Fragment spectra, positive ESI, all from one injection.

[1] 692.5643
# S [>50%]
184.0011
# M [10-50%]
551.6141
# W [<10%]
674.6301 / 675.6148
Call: Ion formula probably C38H79NO7P+. Elutes at 64.4 min.
Peak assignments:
- 184.0011 C3H7NO6P+

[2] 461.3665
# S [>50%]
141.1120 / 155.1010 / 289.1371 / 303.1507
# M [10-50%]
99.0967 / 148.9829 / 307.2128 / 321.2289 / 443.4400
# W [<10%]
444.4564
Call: Ion formula probably C29H49O4+. This scan alone may not settle the call. Much of the strong signal is not assigned to this ion. Elutes at 64.4 min.

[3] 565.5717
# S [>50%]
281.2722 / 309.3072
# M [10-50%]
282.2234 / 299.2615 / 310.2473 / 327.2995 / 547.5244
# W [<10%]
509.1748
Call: Ion formula C36H73N2O2+; adduct and structure open. This scan alone may not settle the call. Elutes at 64.7 min.

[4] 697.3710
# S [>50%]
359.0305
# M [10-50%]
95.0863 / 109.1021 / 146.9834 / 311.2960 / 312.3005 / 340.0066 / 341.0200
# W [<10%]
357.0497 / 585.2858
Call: Likely siloxane background ion. Elutes at 64.8 min.

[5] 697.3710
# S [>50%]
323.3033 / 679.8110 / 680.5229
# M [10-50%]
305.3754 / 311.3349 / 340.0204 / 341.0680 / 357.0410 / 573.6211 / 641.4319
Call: Likely siloxane background ion. This scan alone may not settle the call. Elutes at 64.8 min.

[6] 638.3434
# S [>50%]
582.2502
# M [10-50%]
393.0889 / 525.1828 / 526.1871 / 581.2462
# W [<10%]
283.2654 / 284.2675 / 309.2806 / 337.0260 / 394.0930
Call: Ion formula probably C33H54NO7P2+. This ion alone may not settle the call. Much of the strong signal is not assigned to this ion. Elutes at 64.8 min.

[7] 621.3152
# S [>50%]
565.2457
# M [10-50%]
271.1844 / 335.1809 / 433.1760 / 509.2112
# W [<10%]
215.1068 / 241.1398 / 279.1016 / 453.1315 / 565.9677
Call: Ion formula C33H51O7P2+; adduct and structure open. This scan alone may not settle the call. Elutes at 64.8 min.

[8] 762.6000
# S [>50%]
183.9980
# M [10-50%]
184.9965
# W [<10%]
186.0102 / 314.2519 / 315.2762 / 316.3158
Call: Ion formula probably C42H83NO8P+. The selected precursor is its M+2 isotope peak. Elutes at 65.0 min.

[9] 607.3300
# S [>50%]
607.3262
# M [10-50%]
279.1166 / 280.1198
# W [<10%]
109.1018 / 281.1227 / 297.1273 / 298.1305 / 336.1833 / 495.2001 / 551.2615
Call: Small ions: 109.1018 C8H13+. Elutes at 65.0 min.

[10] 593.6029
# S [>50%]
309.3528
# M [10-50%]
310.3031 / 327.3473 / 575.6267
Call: Ion formula probably C38H77N2O2+. Elutes at 65.1 min.

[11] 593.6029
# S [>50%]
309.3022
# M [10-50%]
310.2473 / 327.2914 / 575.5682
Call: Ion formula probably C38H77N2O2+. This scan alone may not settle the call. Elutes at 65.1 min.

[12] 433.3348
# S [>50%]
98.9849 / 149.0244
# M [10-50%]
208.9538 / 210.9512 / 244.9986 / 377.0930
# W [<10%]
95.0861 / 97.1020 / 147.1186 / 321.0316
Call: Ion formula probably C27H45O4+. Elutes at 65.2 min.

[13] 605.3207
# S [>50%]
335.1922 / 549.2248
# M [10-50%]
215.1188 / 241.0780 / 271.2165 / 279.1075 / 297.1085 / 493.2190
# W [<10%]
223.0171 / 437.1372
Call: [M+H]+ of C33H50O6P2, probably Bis (2,4-di-tert-butylphenyl) pentaerythritol diphosphite, CC(C)(C)c1ccc(OP2OCC3(CO2)COP(Oc2ccc(C(C)(C)C)cc2C(C)(C)C)OC3)c(C(C)(C)C)c1. This scan alone may not settle the call. Elutes at 65.5 min.
Peak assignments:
- 241.0780 C8H19O4P2+
- 335.1922 C16H33O3P2+
Candidates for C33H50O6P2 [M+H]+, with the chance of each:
- Bis (2,4-di-tert-butylphenyl) pentaerythritol diphosphite, CC(C)(C)c1ccc(OP2OCC3(CO2)COP(Oc2ccc(C(C)(C)C)cc2C(C)(C)C)OC3)c(C(C)(C)C)c1 0.73
- not listed 0.27

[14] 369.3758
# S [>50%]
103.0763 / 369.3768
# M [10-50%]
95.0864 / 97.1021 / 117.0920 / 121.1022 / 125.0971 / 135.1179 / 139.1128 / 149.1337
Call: Ion formula probably C24H49O2+. Elutes at 65.8 min.
Peak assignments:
- 95.0864 C7H11+
- 97.1021 C7H13+
- 103.0763 C5H11O2+
- 117.0920 C6H13O2+
- 121.1022 C9H13+
- 125.0971 C8H13O+
- 135.1179 C10H15+
- 139.1128 C9H15O+
- 149.1337 C11H17+
- 369.3768 precursor

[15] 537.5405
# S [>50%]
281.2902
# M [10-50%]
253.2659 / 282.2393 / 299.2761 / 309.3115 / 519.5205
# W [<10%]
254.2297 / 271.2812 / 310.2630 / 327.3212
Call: Ion formula C34H69N2O2+; adduct and structure open. This scan alone may not settle the call. Much of the strong signal is not assigned to this ion. Elutes at 65.8 min.

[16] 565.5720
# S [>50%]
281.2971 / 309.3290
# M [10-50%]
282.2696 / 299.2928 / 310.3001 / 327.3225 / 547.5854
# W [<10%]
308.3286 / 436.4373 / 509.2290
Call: Ion formula probably C36H73N2O2+. Elutes at 65.8 min.
Peak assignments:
- 281.2971 C18H37N2+
- 309.3290 C20H41N2+

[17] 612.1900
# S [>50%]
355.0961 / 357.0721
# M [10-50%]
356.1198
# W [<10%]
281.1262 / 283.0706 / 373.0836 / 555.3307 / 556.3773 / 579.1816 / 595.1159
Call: Likely siloxane background ion. This scan alone may not settle the call. Elutes at 65.9 min.

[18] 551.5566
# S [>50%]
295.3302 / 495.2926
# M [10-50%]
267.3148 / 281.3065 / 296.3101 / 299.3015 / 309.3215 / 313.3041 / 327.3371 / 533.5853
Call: Ion formula probably C35H71N2O2+. This scan alone may not settle the call. Much of the strong signal is not assigned to this ion. Elutes at 65.9 min.

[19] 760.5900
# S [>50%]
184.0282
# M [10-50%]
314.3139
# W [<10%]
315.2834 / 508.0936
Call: Ion formula C42H83NO8P+; adduct and structure open. This scan alone may not settle the call. Elutes at 66.1 min.

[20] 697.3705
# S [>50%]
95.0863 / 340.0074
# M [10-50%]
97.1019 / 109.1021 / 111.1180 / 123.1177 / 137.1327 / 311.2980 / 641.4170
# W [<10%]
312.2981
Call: Small ions: 123.1177 C9H15+, 111.1180 C8H15+, 109.1021 C8H13+, 97.1019 C7H13+, 95.0863 C7H11+. Elutes at 66.3 min.

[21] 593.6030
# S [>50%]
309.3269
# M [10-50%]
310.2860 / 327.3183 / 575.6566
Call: Ion formula probably C38H77N2O2+. Elutes at 66.5 min.

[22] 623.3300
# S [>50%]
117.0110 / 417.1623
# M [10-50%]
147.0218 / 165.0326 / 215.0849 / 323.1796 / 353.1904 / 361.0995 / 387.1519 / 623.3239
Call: Ion formula probably C33H53O7P2+. This ion alone may not settle the call. Elutes at 66.5 min.
Peak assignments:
- 147.0218 C5H8O3P+
- 165.0326 C5H10O4P+
- 215.0849 C10H16O3P+
- 323.1796 C18H28O3P+
- 353.1904 C19H30O4P+
- 361.0995 C15H23O6P2+
- 387.1519 C18H29O5P2+
- 417.1623 C19H31O6P2+
- 623.3239 precursor

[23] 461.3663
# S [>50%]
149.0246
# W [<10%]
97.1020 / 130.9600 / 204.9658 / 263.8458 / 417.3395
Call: Ion formula probably C29H49O4+. Elutes at 66.6 min.
Peak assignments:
- 97.1020 C7H13+
- 149.0246 C8H5O3+
- 417.3395 C27H45O3+
Candidates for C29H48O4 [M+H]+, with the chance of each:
- 1-O-decyl 2-O-undecyl benzene-1,2-dicarboxylate, CCCCCCCCCCCOC(=O)c1ccccc1C(=O)OCCCCCCCCCC 0.20
- 1-O-decyl 2-O-(9-methyldecyl) benzene-1,2-dicarboxylate, CCCCCCCCCCOC(=O)c1ccccc1C(=O)OCCCCCCCCC(C)C 0.06
- 1-O-hexadecyl 2-O-(3-methylbutyl) benzene-1,2-dicarboxylate, CCCCCCCCCCCCCCCCOC(=O)c1ccccc1C(=O)OCCC(C)C 0.05
- CCCCCCCCCCCCCCOC(=O)c1ccccc1C(=O)OC(C)CCC(C)C 0.04
- 2-O-(8-methylnonyl) 1-O-undecyl benzene-1,2-dicarboxylate, CCCCCCCCCCCOC(=O)c1ccccc1C(=O)OCCCCCCCC(C)C 0.04
- not listed 0.61

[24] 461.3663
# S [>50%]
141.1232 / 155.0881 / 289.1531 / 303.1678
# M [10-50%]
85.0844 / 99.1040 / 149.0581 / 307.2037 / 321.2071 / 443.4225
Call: Ion formula probably C29H49O4+. This scan alone may not settle the call. Much of the strong signal is not assigned to this ion. Elutes at 66.6 min.

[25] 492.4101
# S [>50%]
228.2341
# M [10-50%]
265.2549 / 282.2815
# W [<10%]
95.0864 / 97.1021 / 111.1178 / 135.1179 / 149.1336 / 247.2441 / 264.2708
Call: Candidate ion formulas, none certain: C30H54NO4+ (score 0.73, explains 100%). If C30H54NO4+: fragments: 282.2815 C18H36NO+, 265.2549 C18H33O+, 247.2441 C18H31+, 228.2341 C14H30NO+. Elutes at 66.8 min.

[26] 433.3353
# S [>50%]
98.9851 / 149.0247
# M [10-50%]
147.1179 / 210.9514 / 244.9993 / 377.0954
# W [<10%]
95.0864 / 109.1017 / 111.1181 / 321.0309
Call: Ion formula probably C27H45O4+. Elutes at 66.8 min.

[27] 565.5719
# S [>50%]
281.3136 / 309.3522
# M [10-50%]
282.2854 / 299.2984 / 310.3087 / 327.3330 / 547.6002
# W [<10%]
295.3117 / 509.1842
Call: Ion formula C36H73N2O2+; adduct and structure open. This scan alone may not settle the call. Much of the strong signal is not assigned to this ion. Elutes at 66.9 min.

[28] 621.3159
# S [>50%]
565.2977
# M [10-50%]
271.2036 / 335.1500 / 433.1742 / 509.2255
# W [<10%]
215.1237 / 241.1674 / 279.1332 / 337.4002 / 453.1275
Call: Ion formula C33H51O7P2+; adduct and structure open. This scan alone may not settle the call. Elutes at 66.9 min.

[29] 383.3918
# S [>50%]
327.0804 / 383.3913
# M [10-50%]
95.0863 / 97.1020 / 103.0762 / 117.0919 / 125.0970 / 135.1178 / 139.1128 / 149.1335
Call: Ion C25H51O2+, likely [M+H]+ of C25H50O2; structure open. Elutes at 66.9 min.
Peak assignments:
- 95.0863 C7H11+
- 97.1020 C7H13+
- 103.0762 C5H11O2+
- 117.0919 C6H13O2+
- 125.0970 C8H13O+
- 135.1178 C10H15+
- 139.1128 C9H15O+
- 149.1335 C11H17+
- 383.3913 precursor
Candidates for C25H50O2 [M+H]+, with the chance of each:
- Methyl tetracosanoate, CCCCCCCCCCCCCCCCCCCCCCCC(=O)OC 0.38
- not listed 0.62

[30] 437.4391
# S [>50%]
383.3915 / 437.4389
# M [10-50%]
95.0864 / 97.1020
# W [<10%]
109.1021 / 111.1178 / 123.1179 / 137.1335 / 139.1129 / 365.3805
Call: Candidate ion formulas, none certain: C29H57O2+ (score 0.89, explains 100%). If C29H57O2+: main product ions: 383.3915 C25H51O2+, 365.3805 C25H49O+, 139.1129 C9H15O+, 137.1335 C10H17+, 123.1179 C9H15+, 111.1178 C8H15+, 109.1021 C8H13+, 97.1020 C7H13+, 95.0864 C7H11+. Elutes at 67.0 min.

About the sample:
Species: Mus musculus
Instrument: LTQ Orbitrap Velos
Preparation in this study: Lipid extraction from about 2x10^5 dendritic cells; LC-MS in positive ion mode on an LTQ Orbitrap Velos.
Sample metadata: time: 4 h; material: dendritic cells; treatment: mock inoculum; method: lipidomics, positive mode, LTQ Orbitrap Velos
Project: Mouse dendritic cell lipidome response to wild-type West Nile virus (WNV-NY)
